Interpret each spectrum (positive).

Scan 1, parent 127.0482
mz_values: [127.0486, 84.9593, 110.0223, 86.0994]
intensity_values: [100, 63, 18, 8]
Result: C5H7N2O2+; most likely C5H6N2O2 as [M+H]+. No structure assigned. It comes off at 35 s.

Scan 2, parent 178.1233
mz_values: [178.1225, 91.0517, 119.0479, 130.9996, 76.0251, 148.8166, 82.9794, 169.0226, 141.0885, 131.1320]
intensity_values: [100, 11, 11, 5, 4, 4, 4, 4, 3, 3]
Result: Losses from the precursor: C3H9N to 119.0479. Ion formula C11H16NO+; adduct and structure open. This scan alone may not settle the call. It comes off at 120 s.

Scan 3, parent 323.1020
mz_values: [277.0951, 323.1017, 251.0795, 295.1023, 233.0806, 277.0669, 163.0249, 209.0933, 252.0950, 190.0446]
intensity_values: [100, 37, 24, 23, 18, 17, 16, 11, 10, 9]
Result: Losses from the precursor: CH2O2 to 277.0951. Tentative composition C18H15N2O4+. This scan alone may not settle the call. (p = 0.79). It comes off at 130 s.

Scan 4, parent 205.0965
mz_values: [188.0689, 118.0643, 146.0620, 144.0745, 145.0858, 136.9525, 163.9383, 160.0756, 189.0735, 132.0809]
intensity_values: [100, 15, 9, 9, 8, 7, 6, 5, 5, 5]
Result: Losses from the precursor: NH3 to 188.0689. [M+H]+ of C11H12N2O2, probably Tryptophan, NC(Cc1c[nH]c2ccccc12)C(=O)O. This scan alone may not settle the call. (p = 0.83). It comes off at 120 s.
Chance of each structure for C11H12N2O2 [M+H]+: Tryptophan, NC(Cc1c[nH]c2ccccc12)C(=O)O, p=0.83; not listed, p=0.17

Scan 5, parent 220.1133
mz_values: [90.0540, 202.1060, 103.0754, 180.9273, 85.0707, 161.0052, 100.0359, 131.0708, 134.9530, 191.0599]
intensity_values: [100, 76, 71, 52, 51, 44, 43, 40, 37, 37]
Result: Fragments with one fitting formula: 103.0754 C5H11O2+. Formula: undetermined. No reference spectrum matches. It comes off at 83 s.

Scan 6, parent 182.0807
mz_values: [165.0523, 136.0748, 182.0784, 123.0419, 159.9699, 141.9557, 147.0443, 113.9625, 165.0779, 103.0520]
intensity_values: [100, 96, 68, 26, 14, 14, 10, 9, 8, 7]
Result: Losses from the precursor: NH3 to 165.0523, CH2O2 to 136.0748. Ion formula C9H12NO3+; adduct and structure open. This scan alone may not settle the call. It comes off at 34 s.

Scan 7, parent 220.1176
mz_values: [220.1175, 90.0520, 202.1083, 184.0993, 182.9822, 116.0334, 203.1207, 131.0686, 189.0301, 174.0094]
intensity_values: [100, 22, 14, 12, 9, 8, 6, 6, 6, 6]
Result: Assigned ions: 131.0686 C6H11O3+, 116.0334 C4H6NO3+. Ion formula C9H18NO5+; adduct and structure open. It comes off at 79 s.

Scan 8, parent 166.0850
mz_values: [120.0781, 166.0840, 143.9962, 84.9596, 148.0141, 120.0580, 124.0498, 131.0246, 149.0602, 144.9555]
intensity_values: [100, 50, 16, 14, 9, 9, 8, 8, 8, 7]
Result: Losses from the precursor: CH2O2 to 120.0781. Tentative composition C9H12NO2+. This scan alone may not settle the call. It comes off at 52 s.

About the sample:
Organism or sample type: Homo sapiens
Mass spectrometer: maXis
Study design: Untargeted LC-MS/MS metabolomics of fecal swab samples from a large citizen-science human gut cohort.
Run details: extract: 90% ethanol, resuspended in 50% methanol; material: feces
Project: AmericanGut3K dataset
